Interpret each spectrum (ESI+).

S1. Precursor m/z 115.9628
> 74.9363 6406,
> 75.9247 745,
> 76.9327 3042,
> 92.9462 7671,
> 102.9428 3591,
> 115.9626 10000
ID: Reads as inorganic or metal-containing ion. This scan alone may not settle the call. Estimated probability 0.77. Retention 721 s.

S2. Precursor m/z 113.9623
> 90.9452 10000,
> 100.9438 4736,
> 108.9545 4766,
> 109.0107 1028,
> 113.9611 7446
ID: Reads as inorganic or metal-containing ion. This scan alone may not settle the call. Estimated probability 0.78. Retention 678 s.

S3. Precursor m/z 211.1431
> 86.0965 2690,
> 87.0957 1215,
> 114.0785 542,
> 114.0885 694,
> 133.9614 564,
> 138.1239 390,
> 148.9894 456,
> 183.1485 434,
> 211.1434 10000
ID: [M+H]+ of C11H18N2O2; a weak lead is Cyclo(proline-leucine), CC(C)CC1NC(=O)C2CCCN2C1=O or something close to it. Estimated probability 0.53. Retention 716 s.
Peak assignments: 86.0965 = C5H12N+; 183.1485 = C10H19N2O+ (CO lost); 211.1434 = C11H19N2O2+ precursor
Ranked candidates for C11H18N2O2 [M+H]+: 53% Cyclo(proline-leucine), CC(C)CC1NC(=O)C2CCCN2C1=O; 8% CCCCC1NC(=O)C2CCCN2C1=O; 39% not listed

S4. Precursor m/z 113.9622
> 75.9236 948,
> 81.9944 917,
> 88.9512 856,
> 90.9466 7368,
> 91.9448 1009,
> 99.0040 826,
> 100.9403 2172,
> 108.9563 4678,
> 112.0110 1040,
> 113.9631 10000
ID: Reads as iron adduct ion (FeC2H4NO+). This scan alone may not settle the call. Estimated probability 0.82. Retention 694 s.

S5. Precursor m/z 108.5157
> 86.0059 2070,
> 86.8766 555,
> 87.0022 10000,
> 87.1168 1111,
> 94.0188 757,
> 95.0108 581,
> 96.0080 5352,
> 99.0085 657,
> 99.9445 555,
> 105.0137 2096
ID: No confident match or formula. Retention 678 s.

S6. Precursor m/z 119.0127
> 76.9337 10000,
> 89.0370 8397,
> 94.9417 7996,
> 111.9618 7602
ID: Reads as inorganic or metal-containing ion. This scan alone may not settle the call. Estimated probability 0.78. Retention 687 s.

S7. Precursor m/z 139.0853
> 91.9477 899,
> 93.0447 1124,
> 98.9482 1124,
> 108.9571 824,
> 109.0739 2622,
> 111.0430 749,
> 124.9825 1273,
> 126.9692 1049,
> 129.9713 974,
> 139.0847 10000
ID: Ion formula probably C7H11N2O+. This scan alone may not settle the call. Retention 669 s.

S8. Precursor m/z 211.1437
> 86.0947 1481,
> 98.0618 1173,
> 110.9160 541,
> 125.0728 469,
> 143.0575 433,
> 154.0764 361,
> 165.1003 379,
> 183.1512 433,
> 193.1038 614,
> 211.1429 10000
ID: Ion C11H19N2O2+, likely [M+H]+ of C11H18N2O2; structure open. Retention 717 s.

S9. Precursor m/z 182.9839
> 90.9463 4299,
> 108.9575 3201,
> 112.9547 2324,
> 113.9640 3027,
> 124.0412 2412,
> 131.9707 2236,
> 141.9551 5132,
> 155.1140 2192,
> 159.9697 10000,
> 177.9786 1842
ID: Reads as inorganic or metal-containing ion. This scan alone may not settle the call. Estimated probability 0.77. Retention 680 s.

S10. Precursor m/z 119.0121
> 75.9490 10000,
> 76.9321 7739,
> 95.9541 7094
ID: Reads as inorganic or metal-containing ion. This scan alone may not settle the call. Estimated probability 0.75. Retention 693 s.

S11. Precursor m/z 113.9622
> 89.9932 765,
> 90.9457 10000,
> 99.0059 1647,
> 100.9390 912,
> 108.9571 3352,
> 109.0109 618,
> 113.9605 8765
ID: Reads as inorganic or metal-containing ion. Estimated probability 0.80. Retention 679 s.

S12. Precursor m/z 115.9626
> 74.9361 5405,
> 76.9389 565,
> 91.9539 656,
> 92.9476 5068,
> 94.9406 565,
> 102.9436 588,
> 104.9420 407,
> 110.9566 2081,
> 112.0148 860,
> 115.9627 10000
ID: Reads as inorganic or metal-containing ion. This scan alone may not settle the call. Estimated probability 0.75. Retention 724 s.

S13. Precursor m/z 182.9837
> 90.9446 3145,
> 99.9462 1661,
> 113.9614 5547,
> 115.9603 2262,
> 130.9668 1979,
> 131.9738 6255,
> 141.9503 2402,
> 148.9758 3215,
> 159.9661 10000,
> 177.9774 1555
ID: Reads as inorganic or metal-containing ion. This scan alone may not settle the call. Estimated probability 0.78. Retention 662 s.

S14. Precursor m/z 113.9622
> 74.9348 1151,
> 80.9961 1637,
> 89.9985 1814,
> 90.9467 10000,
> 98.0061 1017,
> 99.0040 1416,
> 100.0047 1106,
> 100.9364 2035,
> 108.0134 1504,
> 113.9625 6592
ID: Reads as iron adduct ion (FeC2H4NO+). This scan alone may not settle the call. Estimated probability 0.87. Retention 693 s.

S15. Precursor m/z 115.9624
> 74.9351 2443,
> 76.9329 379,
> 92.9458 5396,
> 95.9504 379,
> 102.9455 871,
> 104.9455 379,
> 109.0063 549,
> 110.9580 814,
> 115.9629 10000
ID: Reads as inorganic or metal-containing ion. This scan alone may not settle the call. Estimated probability 0.77. Retention 723 s.

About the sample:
Organism listed for the study: Escherichia coli
MS platform: maXis 4G
Material: culture supernatant
Extract: solid-phase extraction, methanol eluate
Medium: tryptic soy broth
Study: AMG Bloom Attack
